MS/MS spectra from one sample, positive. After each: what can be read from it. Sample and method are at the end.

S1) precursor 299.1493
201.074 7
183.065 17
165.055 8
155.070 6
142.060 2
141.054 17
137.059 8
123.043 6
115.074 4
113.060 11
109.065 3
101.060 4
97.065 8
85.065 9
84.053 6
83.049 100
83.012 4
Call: Tentative formulas, best first: C15H23O6+ (91% of fragment height). Top candidate: [M+H]+ of C15H22O6. If C15H23O6+: fragments: 201.074 C9H13O5+, 183.065 C9H11O4+, 165.055 C9H9O3+, 155.070 C8H11O3+, 141.054 C7H9O3+, 137.059 C8H9O2+, 123.043 C7H7O2+, 113.060 C6H9O2+, 97.065 C6H9O+, 85.065 C5H9O+, 83.049 C5H7O+. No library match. tR 660 s.

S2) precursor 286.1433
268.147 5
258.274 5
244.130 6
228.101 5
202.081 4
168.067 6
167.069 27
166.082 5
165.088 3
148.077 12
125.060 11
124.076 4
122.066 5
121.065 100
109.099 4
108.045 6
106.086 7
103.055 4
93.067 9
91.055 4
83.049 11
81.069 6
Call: Fragments with one fitting formula: 106.086 C4H12NO2+. Tentative formulas, best first: C10H25NO6P+ (76% of fragment height). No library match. tR 663 s.

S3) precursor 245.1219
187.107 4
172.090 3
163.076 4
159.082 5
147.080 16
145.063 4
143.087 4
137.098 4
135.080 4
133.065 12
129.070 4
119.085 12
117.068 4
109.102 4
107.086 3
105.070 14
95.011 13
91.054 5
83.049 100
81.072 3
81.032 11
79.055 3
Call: Tentative formulas, best first: C12H21O3S+ (87% of fragment height). If C12H21O3S+: peaks explained: 159.082 C8H15OS+, 147.080 C10H11O+, 145.063 C10H9O+, 143.087 C8H15S+, 133.065 C9H9O+, 129.070 C10H9+, 119.085 C9H11+, 105.070 C8H9+, 95.011 C5H3O2+, 91.054 C7H7+, 83.049 C5H7O+, 81.032 C5H5O+. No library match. tR 671 s.

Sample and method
The study covers: Myoporeae, Eremophila, Bontia daphnoides, Myoporum
Instrument: micrOTOF-Q II
Preparation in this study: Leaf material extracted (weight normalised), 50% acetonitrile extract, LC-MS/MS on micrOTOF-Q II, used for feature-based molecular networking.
This injection: material: leaf extract
Data set: Plant tribe Myoporeae: 291 species and subspecies
